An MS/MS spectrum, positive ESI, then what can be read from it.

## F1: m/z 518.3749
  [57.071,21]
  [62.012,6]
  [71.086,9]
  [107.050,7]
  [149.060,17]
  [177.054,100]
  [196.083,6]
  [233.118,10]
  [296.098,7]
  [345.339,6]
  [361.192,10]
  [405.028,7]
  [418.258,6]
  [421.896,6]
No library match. Formula candidates: C31H53NO3P+ 0.10. By mass alone: 107.050 C7H7O+. Eluted at 7.4 min.

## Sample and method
Organism or sample type: Homo sapiens
Instrument: Q Exactive
Material: blood plasma
Dataset: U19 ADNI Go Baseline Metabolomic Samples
